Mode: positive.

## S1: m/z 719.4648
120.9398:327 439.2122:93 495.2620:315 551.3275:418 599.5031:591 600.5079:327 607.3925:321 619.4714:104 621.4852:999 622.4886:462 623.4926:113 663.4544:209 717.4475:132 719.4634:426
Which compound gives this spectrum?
Ion formula probably C39H69NaO8P+. Elutes at 512 s.

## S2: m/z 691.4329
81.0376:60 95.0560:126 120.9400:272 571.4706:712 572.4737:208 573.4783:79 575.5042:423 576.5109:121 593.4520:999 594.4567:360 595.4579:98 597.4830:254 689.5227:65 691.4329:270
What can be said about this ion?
Likely formula C37H65O8P ([M+Na]+, ion C37H65NaO8P+). Elutes at 488 s.

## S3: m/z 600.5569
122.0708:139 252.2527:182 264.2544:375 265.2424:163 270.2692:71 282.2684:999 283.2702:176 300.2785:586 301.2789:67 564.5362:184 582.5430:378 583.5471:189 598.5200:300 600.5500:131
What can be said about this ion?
Neutral losses: H2O to 582.5430, 2 H2O to 564.5362. Low-mass fragments fit 122.0708 C6H8N3+. Elutes at 483 s.

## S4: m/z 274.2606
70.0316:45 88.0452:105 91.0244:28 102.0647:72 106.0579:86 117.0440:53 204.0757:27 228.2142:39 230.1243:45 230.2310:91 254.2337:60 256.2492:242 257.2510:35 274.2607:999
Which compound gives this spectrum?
Neutral losses: H2O to 256.2492. Elutes at 499 s.

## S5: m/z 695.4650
120.9380:243 123.0920:116 140.0434:163 239.2217:91 433.2237:117 575.5000:742[C35H68NaO4+] 576.5056:378 577.5157:87 578.4984:87 597.4843:999[C37H66NaO4+ (loss of H3PO4)] 598.4873:510 599.4904:117 693.4296:91 695.4636:557[C37H69NaO8P+ precursor]
Annotation?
Probably PA 34:2, C37H69O8P, as [M+Na]+. Elutes at 467 s.

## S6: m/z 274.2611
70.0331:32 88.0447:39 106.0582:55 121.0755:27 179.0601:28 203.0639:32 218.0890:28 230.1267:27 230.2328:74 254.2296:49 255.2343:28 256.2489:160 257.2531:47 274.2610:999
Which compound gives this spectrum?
Neutral losses: H2O to 256.2489. Elutes at 469 s.

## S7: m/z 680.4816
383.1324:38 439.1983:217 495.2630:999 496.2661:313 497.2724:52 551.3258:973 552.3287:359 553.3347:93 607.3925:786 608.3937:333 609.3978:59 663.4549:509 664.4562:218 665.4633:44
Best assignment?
Ion formula probably C42H67NO4P+. Elutes at 513 s.

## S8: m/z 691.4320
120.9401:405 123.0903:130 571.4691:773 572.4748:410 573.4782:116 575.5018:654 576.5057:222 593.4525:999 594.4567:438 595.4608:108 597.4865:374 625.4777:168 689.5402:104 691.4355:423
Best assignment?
Likely formula C37H65O8P ([M+Na]+, ion C37H65NaO8P+). Elutes at 484 s.

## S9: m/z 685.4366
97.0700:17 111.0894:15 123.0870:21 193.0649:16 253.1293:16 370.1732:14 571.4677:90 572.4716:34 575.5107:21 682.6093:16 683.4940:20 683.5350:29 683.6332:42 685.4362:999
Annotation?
Ion formula probably C42H63NaO4P+. This ion alone may not settle the call. Elutes at 503 s.

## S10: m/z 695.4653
95.0560:72 120.9406:298 140.0452:119 151.1258:70 263.2186:70 282.2666:69 575.5032:828[C35H68NaO4+] 576.5059:347 577.5126:183 597.4849:999[C37H66NaO4+ (loss of H3PO4)] 598.4899:395 599.5010:127[C37H68NaO4+ (loss of HO4P)] 693.4543:72 695.4611:405
Annotation?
Probably PA 34:2, C37H69O8P, as [M+Na]+. Elutes at 469 s.

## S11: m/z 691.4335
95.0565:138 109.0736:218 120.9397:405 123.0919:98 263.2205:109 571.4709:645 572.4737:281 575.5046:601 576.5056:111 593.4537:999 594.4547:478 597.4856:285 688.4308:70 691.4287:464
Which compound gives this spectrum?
Likely formula C37H65O8P ([M+Na]+, ion C37H65NaO8P+). Elutes at 491 s.

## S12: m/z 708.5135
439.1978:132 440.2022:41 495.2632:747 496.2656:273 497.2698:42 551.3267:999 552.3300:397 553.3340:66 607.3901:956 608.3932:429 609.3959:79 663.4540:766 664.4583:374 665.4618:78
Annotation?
Candidate ion formulas, none certain: C44H71NO4P+ (score 0.08, explains 66%). Neutral losses: C2H7N to 663.4540. Elutes at 507 s.

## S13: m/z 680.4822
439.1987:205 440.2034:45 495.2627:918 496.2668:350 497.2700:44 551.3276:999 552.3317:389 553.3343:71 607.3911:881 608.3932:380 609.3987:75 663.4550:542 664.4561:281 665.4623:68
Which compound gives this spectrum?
Likely Tris(2,4-di-tert-butylphenyl)phosphate, CC(C)(C)c1ccc(OP(=O)(Oc2ccc(C(C)(C)C)cc2C(C)(C)C)Oc2ccc(C(C)(C)C)cc2C(C)(C)C)c(C(C)(C)C)c1 (C42H63O4P, [M+NH4]+). Elutes at 511 s.

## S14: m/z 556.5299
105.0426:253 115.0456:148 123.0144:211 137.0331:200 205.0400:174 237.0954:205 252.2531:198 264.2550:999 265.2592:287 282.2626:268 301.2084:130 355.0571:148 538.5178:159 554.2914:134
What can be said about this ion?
Ion formula probably C34H70NO4+. Some main peaks are unassigned, so the spectrum may be mixed. Elutes at 469 s.

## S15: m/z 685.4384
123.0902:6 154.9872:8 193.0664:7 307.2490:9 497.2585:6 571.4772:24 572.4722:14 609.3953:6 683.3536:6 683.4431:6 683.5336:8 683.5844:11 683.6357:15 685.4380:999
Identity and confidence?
Ion formula probably C42H63NaO4P+. This ion alone may not settle the call. Elutes at 504 s.

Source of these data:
Organism: Agaricus californicus
MS platform: impact HD
This injection: material: mushroom fruiting body tissue; setting: wild collected, mushroom festival, rural; extract: methanol
Dataset: Mount Pisgah Mushrooms 2019 Samples
Tags: Mushrooms, Mount Pisgah
MassIVE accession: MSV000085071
